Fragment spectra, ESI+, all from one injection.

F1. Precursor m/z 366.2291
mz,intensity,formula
91.055,27,C7H7+
107.051,8,C7H7O+
107.083,4,
108.054,4,
115.054,8,C9H7+
116.054,4,
117.067,7,
119.083,5,
121.069,3,
123.062,3,
123.081,17,C8H11O+
124.081,3,
125.094,5,
131.051,4,
132.060,15,
135.078,4,
146.071,4,
147.079,47,C10H11O+
148.082,6,
149.098,4,
152.991,3,
165.090,100,C10H13O2+
166.094,12,
167.109,3,
177.120,3,
216.084,4,
287.173,3,
353.110,3,
Call: Best ion formula, uncertain: C20H32NO5+. Confidence 0.51. It comes off at 3.2 min.

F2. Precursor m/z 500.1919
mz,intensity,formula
84.044,9,C4H6NO+
98.059,24,C5H8NO+
111.043,11,C6H7O2+
112.078,12,
115.051,10,
126.054,33,C6H8NO2+
127.059,8,
135.042,10,
140.072,30,C7H10NO2+
141.055,16,C7H9O3+
141.073,10,
158.055,6,
158.081,100,C7H12NO3+
182.080,50,C9H12NO3+
191.086,80,C15H11+
192.088,22,
193.101,8,C15H13+
199.804,8,
199.944,6,
200.092,55,C9H14NO4+
216.088,11,C9H14NO5+
218.102,33,C9H16NO5+
219.080,8,C16H11O+
221.096,6,C16H13O+
238.095,6,
249.106,12,
377.065,8,
404.154,7,C24H22NO5+ (loss of C2H8O4)
Call: [M+H]+ of C26H29NO9; probably COCC1OC(OC2OC(=O)C(C(O)c3ccccc3)=C2c2ccccc2)C(NC(C)=O)C(O)C1O or a near isomer. Confidence 0.75. It comes off at 2.7 min.
Ranked candidates for C26H29NO9 [M+H]+: COCC1OC(OC2OC(=O)C(C(O)c3ccccc3)=C2c2ccccc2)C(NC(C)=O)C(O)C1O (0.42) | Malfilamentoside B, COCC1OC(OC2OC(=O)C(c3ccccc3)=C2C(O)c2ccccc2)C(NC(C)=O)C(O)C1O (0.16) | not listed (0.42)

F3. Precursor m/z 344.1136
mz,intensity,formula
79.045,5,
91.054,43,C7H7+
117.021,22,
119.035,17,C4H7O4+
119.049,26,C8H7O+
119.161,6,
135.044,71,C8H7O2+
144.938,13,
145.023,16,
147.043,100,C9H7O2+
163.037,40,C9H7O3+
190.027,9,
204.956,6,
237.092,9,C16H13O2+
Call: Tentatively N-Coumaroyl-3-hydroxytyrosine, O=C(C=Cc1ccc(O)cc1)NC(Cc1ccc(O)c(O)c1)C(=O)O (C18H17NO6, [M+H]+). Confidence 0.57. It comes off at 2.1 min.
Ranked candidates for C18H17NO6 [M+H]+: N-Coumaroyl-3-hydroxytyrosine, O=C(C=Cc1ccc(O)cc1)NC(Cc1ccc(O)c(O)c1)C(=O)O (0.57) | not listed (0.43)

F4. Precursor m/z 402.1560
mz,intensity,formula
89.039,8,C7H5+
107.047,4,
117.034,24,C8H5O+
135.045,59,C8H7O2+
136.046,7,
145.029,23,C9H5O2+
146.038,3,
152.072,30,C8H10NO2+
163.039,100,C9H7O3+
164.043,11,
223.096,3,
240.123,17,C12H18NO4+
Call: Tentatively CCCOC(=O)C(Cc1ccc(O)c(O)c1)NC(=O)C=Cc1ccc(O)c(O)c1 (C21H23NO7, [M+H]+). Class: Carboxylic acids and derivatives. Confidence 0.63. It comes off at 2.6 min.
Ranked candidates for C21H23NO7 [M+H]+: CCCOC(=O)C(Cc1ccc(O)c(O)c1)NC(=O)C=Cc1ccc(O)c(O)c1 (0.63) | CC(C)OC(=O)C(Cc1ccc(O)c(O)c1)NC(=O)C=Cc1ccc(O)c(O)c1 (0.08) | not listed (0.29)

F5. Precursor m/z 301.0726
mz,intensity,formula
77.037,5,C6H5+
79.056,5,C6H7+
81.066,3,
93.069,3,
105.038,6,
105.072,4,
107.049,4,
107.085,6,
116.061,5,
117.077,4,
123.011,4,
123.044,100,C7H7O2+
124.046,9,
128.064,14,
129.068,6,
149.129,9,
155.055,5,
159.075,4,
161.010,4,
173.097,10,
177.087,5,
184.053,5,
191.108,16,
198.067,4,
227.071,4,
241.051,3,
269.043,46,C15H9O5+ (loss of CH4O)
286.051,10,
Call: Composition C16H13O6+; not identified further. This scan alone may not settle the call. Confidence 0.97. It comes off at 2.9 min.

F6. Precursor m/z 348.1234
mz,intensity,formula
75.067,2,
217.092,2,
232.074,3,C16H10NO+
247.101,4,
260.073,3,C17H10NO2+ (loss of C4H8O2)
261.067,2,
262.085,2,C17H12NO2+ (loss of C4H6O2)
272.066,2,
274.086,6,C18H12NO2+ (loss of C3H6O2)
275.096,8,
276.099,7,C18H14NO2+ (loss of C3H4O2)
286.087,2,C19H12NO2+ (loss of C2H6O2)
287.100,5,
288.098,2,
289.077,2,
290.081,15,C18H12NO3+ (loss of C3H6O)
291.085,2,
302.075,3,
303.080,2,
304.098,20,C19H14NO3+ (loss of C2H4O)
305.103,7,
317.109,4,
318.075,12,C19H12NO4+ (loss of C2H6)
319.081,2,
330.078,3,
332.092,44,C20H14NO4+ (loss of CH4)
333.099,19,
348.124,100,C21H18NO4+ precursor
Call: Composition C21H18NO4+; not identified further. This scan alone may not settle the call. Confidence 0.96. It comes off at 2.6 min.

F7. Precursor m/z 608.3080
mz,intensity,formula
99.042,7,
107.086,7,C8H11+
143.086,12,C11H11+
149.096,11,C10H13O+
150.090,8,C9H12NO+
165.089,13,C10H13O2+
173.092,12,
187.109,10,
205.084,11,C12H13O3+
221.131,8,C17H17+
231.032,9,
245.132,8,C19H17+
261.135,8,C12H21O6+
267.135,8,C18H19O2+
269.148,7,
342.937,7,
435.217,21,
453.230,40,C20H37O11+
454.231,14,
469.270,7,C21H41O11+
471.239,97,C27H35O7+
472.237,19,C26H34NO7+
495.237,20,C29H35O7+
512.241,13,
513.195,7,
513.251,100,C29H37O8+ (loss of C2H9NO3)
514.253,31,
573.267,10,C31H41O10+ (loss of H2O + NH3)
Call: Best ion formula, uncertain: C31H46NO11+. Confidence 0.57. It comes off at 3.0 min.
Ranked candidates for C31H42O11 [M+NH4]+: COC(=O)CC(OC(C)=O)C1(C)C(C(C)(C)O)CC(OC(C)=O)C2(C)C1CCC1(C)C(c3ccoc3)OC(=O)C3OC312 (0.10) | not listed (0.90)

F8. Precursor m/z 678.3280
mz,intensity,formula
105.070,9,C8H9+
119.050,9,C8H7O+
123.044,71,C7H7O2+
124.042,8,
133.066,11,C9H9O+
137.060,66,C8H9O2+
138.066,12,
139.040,15,C7H7O3+
143.085,11,C11H11+
149.131,8,C11H17+
151.076,66,C9H11O2+
153.055,41,C8H9O3+
163.076,7,C10H11O2+
165.090,50,C10H13O2+
167.070,7,C9H11O3+
171.081,22,C12H11O+
181.092,7,
189.089,44,C12H13O2+
191.104,14,C12H15O2+
203.113,17,
207.100,21,C12H15O3+
215.153,7,
221.117,24,C13H17O3+
313.144,44,C19H21O4+
331.153,100,C19H23O5+
332.159,22,
349.191,8,
485.192,6,C30H29O6+
Call: Best ion formula, uncertain: C38H48NO10+. Another ion of the same compound would help confirm this. Confidence 0.56. It comes off at 3.0 min.

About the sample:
Instrument: Maxis II HD Bruker q-TOF
Material: 2-(3-hexyl-4-methyl-2,5-dioxopyrrol-1-yl)-3-hydroxybutanoic acid
Run type: standard
Project: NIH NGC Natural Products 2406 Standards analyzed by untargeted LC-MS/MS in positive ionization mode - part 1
